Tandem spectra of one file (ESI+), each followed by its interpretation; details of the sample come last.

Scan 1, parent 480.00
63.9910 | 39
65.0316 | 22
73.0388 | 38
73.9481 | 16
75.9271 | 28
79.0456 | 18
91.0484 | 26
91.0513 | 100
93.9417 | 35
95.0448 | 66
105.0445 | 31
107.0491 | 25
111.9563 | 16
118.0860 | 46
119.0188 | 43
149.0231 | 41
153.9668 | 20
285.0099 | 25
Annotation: Fragments with one fitting formula: 149.0231 C8H5O3+, 118.0860 C5H12NO2+, 107.0491 C7H7O+, 105.0445 C6H5N2+. Commonly read as 149.0231 (phthalate), though other structures fit. tR 1587 s.

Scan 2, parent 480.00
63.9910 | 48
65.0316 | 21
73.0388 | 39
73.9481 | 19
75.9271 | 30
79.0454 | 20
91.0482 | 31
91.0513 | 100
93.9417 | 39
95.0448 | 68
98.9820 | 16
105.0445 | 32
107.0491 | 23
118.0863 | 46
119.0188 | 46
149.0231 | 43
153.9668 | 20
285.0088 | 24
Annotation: Likely inorganic or metal-containing ion. A better scan would help confirm this. (p = 0.78). tR 1587 s.

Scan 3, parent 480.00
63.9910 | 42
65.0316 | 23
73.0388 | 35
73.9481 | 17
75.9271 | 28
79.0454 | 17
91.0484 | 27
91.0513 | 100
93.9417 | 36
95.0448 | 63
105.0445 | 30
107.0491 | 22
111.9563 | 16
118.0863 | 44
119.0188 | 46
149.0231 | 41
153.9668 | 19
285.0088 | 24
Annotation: Likely inorganic or metal-containing ion. A better scan would help confirm this. (p = 0.78). tR 1588 s.

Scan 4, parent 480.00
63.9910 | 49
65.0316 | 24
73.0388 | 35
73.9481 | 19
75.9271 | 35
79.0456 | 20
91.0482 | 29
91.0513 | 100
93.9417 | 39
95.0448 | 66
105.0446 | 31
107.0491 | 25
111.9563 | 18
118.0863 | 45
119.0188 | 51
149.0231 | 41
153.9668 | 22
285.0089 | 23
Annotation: Likely inorganic or metal-containing ion. A better scan would help confirm this. (p = 0.78). tR 1589 s.

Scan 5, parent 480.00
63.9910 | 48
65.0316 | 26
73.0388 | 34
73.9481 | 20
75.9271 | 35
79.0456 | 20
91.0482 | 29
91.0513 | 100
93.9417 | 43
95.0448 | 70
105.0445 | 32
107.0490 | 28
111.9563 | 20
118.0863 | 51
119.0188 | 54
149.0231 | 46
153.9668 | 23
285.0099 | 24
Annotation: Likely inorganic or metal-containing ion. A better scan would help confirm this. (p = 0.78). tR 1589 s.

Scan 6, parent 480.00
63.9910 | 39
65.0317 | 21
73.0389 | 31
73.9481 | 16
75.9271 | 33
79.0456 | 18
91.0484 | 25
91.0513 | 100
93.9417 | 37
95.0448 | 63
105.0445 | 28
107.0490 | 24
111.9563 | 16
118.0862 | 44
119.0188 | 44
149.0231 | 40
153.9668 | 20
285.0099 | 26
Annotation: Likely inorganic or metal-containing ion. A better scan would help confirm this. (p = 0.78). tR 1590 s.

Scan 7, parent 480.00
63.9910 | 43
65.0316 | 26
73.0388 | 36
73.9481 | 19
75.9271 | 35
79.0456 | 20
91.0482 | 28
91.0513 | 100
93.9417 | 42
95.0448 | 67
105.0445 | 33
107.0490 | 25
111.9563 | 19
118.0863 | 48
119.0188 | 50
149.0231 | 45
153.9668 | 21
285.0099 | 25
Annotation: Likely inorganic or metal-containing ion. A better scan would help confirm this. (p = 0.78). tR 1590 s.

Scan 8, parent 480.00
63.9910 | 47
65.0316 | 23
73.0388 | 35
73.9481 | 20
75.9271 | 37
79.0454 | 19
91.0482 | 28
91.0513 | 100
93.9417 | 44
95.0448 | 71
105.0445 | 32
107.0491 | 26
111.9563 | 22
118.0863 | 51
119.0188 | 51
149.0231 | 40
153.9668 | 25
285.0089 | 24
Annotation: Likely inorganic or metal-containing ion. A better scan would help confirm this. (p = 0.78). tR 1591 s.

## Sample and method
Source given for the study: Water
Method: in-house method, reversed-phase LC-HRMS
Material: drinking water passive sampler extract
MassIVE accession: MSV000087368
